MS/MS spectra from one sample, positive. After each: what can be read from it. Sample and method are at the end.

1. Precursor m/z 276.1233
[79.055,16.4%] C6H7+
[91.054,51.5%] C7H7+ benzyl/tropylium
[94.065,74.7%] C6H8N+
[95.049,13.0%] C6H7O+
[105.042,24.6%]
[106.049,8.4%] C3H8NO3+
[109.063,9.7%] C7H9O+
[122.060,100.0%] C7H8NO+
[130.064,25.1%] C9H8N+
[132.045,13.9%] C8H6NO+
[143.084,14.1%] C11H11+
[153.067,9.2%]
[154.065,19.8%] C11H8N+
[155.071,11.7%] C8H11O3+
[168.081,22.7%] C12H10N+
[170.097,76.5%] C12H12N+
[184.113,14.0%] C13H14N+ loss of C2H4O4
[188.069,22.6%] C11H10NO2+ loss of C4H8O2
[198.092,78.5%] C13H12NO+ loss of C2H6O3
[212.107,21.1%] C14H14NO+ loss of CH2O2 + H2O
[230.113,12.2%]
[258.114,22.3%] C15H16NO3+ loss of H2O
Interpretation: [M+H]+ of C15H17NO4, probably 3-(4-Formylanilino)-8-hydroxyocta-4,6-dienoic acid, O=Cc1ccc(NC(C=CC=CCO)CC(=O)O)cc1. Class: Carboxylic acids and derivatives. Retention time: 2.3 min.
Chance of each structure for C15H17NO4 [M+H]+: 3-(4-Formylanilino)-8-hydroxyocta-4,6-dienoic acid, O=Cc1ccc(NC(C=CC=CCO)CC(=O)O)cc1, p=82%; Obscurolide A2, CC(O)C=CC1OC(=O)CC1Nc1ccc(C=O)cc1, p=9%; something else, p=9%

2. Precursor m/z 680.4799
[147.117,3.5%]
[251.046,4.1%] C12H12O4P+
[307.107,4.2%] C16H20O4P+
[327.078,13.5%]
[328.082,2.6%]
[363.171,2.4%]
[383.141,33.8%] C22H24O4P+
[384.145,4.9%]
[439.204,43.8%] C26H32O4P+
[440.207,10.2%]
[495.264,68.7%] C30H40O4P+
[496.271,20.0%]
[497.279,1.8%]
[551.329,41.6%] C34H48O4P+
[552.334,12.9%]
[607.326,2.1%]
[607.391,58.1%] C38H56O4P+ loss of C4H11N
[608.396,16.4%]
[609.399,1.4%]
[663.455,100.0%] C42H64O4P+ loss of NH3
[664.457,35.7%]
[665.466,2.6%]
Interpretation: [M+NH4]+ of C42H63O4P, probably Tris(2,4-di-tert-butylphenyl)phosphate, CC(C)(C)c1ccc(OP(=O)(Oc2ccc(C(C)(C)C)cc2C(C)(C)C)Oc2ccc(C(C)(C)C)cc2C(C)(C)C)c(C(C)(C)C)c1. Class: Organic phosphoric acids and derivatives. Retention time: 6.8 min.
Chance of each structure for C42H63O4P [M+NH4]+: Tris(2,4-di-tert-butylphenyl)phosphate, CC(C)(C)c1ccc(OP(=O)(Oc2ccc(C(C)(C)C)cc2C(C)(C)C)Oc2ccc(C(C)(C)C)cc2C(C)(C)C)c(C(C)(C)C)c1, p=85%; something else, p=15%

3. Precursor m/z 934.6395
[107.049,12.9%] C7H7O+ hydroxybenzyl
[149.058,16.9%] C9H9O2+
[163.112,73.2%] C11H15O+
[205.122,17.8%] C13H17O2+
[219.174,100.0%] C15H23O+
[220.177,16.1%]
[415.177,66.8%] C23H27O7+
[471.237,58.9%]
[472.242,18.4%]
[527.302,68.8%] C31H43O7+
[528.303,21.3%]
[581.240,24.2%] C32H37O10+
[583.364,14.0%] C35H51O7+
[637.308,26.9%] C36H45O10+
[638.306,12.1%]
[639.426,11.3%] C39H59O7+
[693.366,31.4%] C40H53O10+
[694.363,12.3%] C39H52NO10+
[731.420,13.4%]
[749.429,30.8%] C44H61O10+
[750.433,9.9%]
[934.637,11.3%] C56H88NO10+ (precursor)
Interpretation: [M+NH4]+ of C56H84O10, probably CC(C)(C)c1cc(CCC(=O)OCC(CO)(COC(=O)CCc2cc(C(C)(C)C)c(O)c(C(C)(C)C)c2)COC(=O)CCc2cc(C(C)(C)C)c(O)c(C(C)(C)C)c2)cc(C(C)(C)C)c1O. Retention time: 5.4 min.
Chance of each structure for C56H84O10 [M+NH4]+: CC(C)(C)c1cc(CCC(=O)OCC(CO)(COC(=O)CCc2cc(C(C)(C)C)c(O)c(C(C)(C)C)c2)COC(=O)CCc2cc(C(C)(C)C)c(O)c(C(C)(C)C)c2)cc(C(C)(C)C)c1O, p=74%; something else, p=26%

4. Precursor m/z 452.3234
[83.085,10.3%] C6H11+
[107.066,3.8%]
[111.045,17.3%] C6H7O2+
[113.060,6.3%] C6H9O2+
[127.073,9.0%]
[135.125,6.4%]
[145.122,24.6%] C8H17O2+
[155.070,100.0%] C8H11O3+
[156.076,7.7%]
[157.087,21.9%] C8H13O3+
[163.136,9.0%]
[167.149,4.5%]
[173.081,9.5%] C8H13O4+
[203.016,3.7%]
[217.107,17.0%] C10H17O5+
[255.162,12.8%]
[261.141,4.9%]
[273.184,5.0%]
[274.181,6.5%]
[291.173,4.0%]
[317.196,37.6%]
[337.270,4.6%]
Interpretation: Tentatively Bis[2-(2-butoxyethoxy)ethyl] hexandioate, CCCCOCCOCCOC(=O)CCCCC(=O)OCCOCCOCCCC (C22H42O8, [M+NH4]+). Retention time: 3.9 min.
Chance of each structure for C22H42O8 [M+NH4]+: Bis[2-(2-butoxyethoxy)ethyl] hexandioate, CCCCOCCOCCOC(=O)CCCCC(=O)OCCOCCOCCCC, p=59%; something else, p=41%

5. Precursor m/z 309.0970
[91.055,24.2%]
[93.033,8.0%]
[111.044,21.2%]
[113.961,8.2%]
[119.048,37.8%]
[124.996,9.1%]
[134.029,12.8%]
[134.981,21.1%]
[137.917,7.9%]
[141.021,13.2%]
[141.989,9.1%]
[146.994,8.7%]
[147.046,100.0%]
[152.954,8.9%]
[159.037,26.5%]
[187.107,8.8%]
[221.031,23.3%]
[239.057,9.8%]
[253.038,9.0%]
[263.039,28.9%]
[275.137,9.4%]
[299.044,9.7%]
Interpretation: Best ion formula, uncertain: C15H17O7+. Some main peaks are unassigned, so the spectrum may be mixed. Retention time: 2.3 min.

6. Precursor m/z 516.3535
[71.083,24.1%]
[85.101,18.4%] C6H13+
[87.043,27.0%] C4H7O2+
[89.058,18.8%]
[91.055,12.9%] C7H7+
[103.039,100.0%] C4H7O3+
[119.056,14.8%]
[121.066,45.8%] C8H9O+
[135.080,27.2%] C9H11O+
[145.107,12.5%]
[163.100,11.9%]
[165.091,29.8%] C10H13O2+
[179.107,12.3%] C11H15O2+
[209.121,12.5%]
[241.142,36.7%] C13H21O4+
[247.207,34.9%] C17H27O+
[271.156,15.0%] C14H23O5+
[291.233,42.1%] C19H31O2+
[309.170,20.2%]
[373.185,63.9%] C18H29O8+
[499.338,20.3%]
[516.351,20.5%] C27H50NO8+ (precursor)
Interpretation: Tentatively CCCCCCCCCc1ccc(OCCOCCOCCOCCOCCOCC(=O)O)cc1 (C27H46O8, [M+NH4]+). Retention time: 4.1 min.
Chance of each structure for C27H46O8 [M+NH4]+: CCCCCCCCCc1ccc(OCCOCCOCCOCCOCCOCC(=O)O)cc1, p=59%; CCC(C)CCC(CC)c1ccc(OCCOCCOCCOCCOCCOCC(=O)O)cc1, p=4%; something else, p=37%

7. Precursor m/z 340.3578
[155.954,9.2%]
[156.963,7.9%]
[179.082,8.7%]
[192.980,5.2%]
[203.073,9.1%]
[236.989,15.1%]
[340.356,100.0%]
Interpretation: The ion is C22H46NO+. This scan alone may not settle the call. Retention time: 5.4 min.

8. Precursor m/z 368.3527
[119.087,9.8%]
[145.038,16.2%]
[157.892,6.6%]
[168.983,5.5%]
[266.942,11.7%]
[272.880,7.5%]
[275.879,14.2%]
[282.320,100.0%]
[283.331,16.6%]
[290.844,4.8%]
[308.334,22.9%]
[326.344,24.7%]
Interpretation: The ion is C23H46NO2+. This scan alone may not settle the call. Some main peaks are unassigned, so the spectrum may be mixed. Retention time: 5.7 min.

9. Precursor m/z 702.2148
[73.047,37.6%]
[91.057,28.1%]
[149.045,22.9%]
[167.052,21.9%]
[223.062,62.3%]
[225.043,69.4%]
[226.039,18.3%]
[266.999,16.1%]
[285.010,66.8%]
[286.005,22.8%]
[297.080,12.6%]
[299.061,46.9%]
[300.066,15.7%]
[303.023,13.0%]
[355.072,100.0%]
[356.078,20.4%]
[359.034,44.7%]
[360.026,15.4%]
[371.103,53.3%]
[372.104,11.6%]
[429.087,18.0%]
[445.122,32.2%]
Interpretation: Likely siloxane background ion. Retention time: 5.4 min.

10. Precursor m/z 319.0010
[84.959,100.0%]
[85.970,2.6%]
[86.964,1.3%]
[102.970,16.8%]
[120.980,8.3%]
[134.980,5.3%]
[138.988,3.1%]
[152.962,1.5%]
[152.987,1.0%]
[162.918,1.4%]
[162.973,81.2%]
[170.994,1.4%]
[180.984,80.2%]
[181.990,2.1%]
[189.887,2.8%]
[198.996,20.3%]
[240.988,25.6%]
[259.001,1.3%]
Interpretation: Likely inorganic or metal-containing ion. Retention time: 8.0 min.

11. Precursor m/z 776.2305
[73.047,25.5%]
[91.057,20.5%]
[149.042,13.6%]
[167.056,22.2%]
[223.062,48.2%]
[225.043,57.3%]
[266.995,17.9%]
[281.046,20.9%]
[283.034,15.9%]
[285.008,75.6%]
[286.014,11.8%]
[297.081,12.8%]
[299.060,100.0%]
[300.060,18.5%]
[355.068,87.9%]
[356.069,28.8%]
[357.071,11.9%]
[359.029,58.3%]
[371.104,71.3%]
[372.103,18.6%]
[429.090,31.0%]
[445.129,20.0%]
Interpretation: Likely siloxane background ion. Retention time: 5.7 min.

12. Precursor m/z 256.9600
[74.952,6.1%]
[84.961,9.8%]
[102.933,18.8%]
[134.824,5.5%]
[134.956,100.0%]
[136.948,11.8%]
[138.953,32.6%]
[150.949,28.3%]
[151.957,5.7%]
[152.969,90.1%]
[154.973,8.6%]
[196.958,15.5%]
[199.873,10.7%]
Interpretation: Likely inorganic or metal-containing ion. Retention time: 8.0 min.

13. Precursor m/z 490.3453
[91.053,1.7%]
[119.088,1.0%]
[147.116,5.2%] C11H15+
[149.020,1.2%]
[173.037,9.0%]
[229.100,1.1%]
[249.019,1.3%]
[249.068,50.9%]
[250.070,7.7%]
[305.129,55.2%] C17H22O3P+
[306.062,1.2%]
[306.133,6.9%]
[361.192,100.0%] C21H30O3P+
[362.197,22.5%]
[417.192,1.2%]
[417.254,71.7%] C25H38O3P+ loss of C4H11N
[418.259,14.5%]
[473.318,78.7%] C29H46O3P+ loss of NH3
[474.322,14.3%]
Interpretation: Best ion formula, uncertain: C29H49NO3P+. Class: Benzene and substituted derivatives. This scan alone may not settle the call. Retention time: 5.2 min.
Chance of each structure for C29H45O3P [M+NH4]+: bis(2,4-ditert-butylphenyl) methyl phosphite, COP(Oc1ccc(C(C)(C)C)cc1C(C)(C)C)Oc1ccc(C(C)(C)C)cc1C(C)(C)C, p=25%; CC(C)(C)c1ccc(OP(C)(=O)Oc2ccc(C(C)(C)C)cc2C(C)(C)C)c(C(C)(C)C)c1, p=7%; something else, p=68%

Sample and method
Mass spectrometer: Maxis II HD Bruker q-TOF
Material: 5-[(E)-3-hydroxy-3-methylbut-1-enyl]-2-methylcyclohex-5-ene-1,2,4-triol
Run type: standard
Title: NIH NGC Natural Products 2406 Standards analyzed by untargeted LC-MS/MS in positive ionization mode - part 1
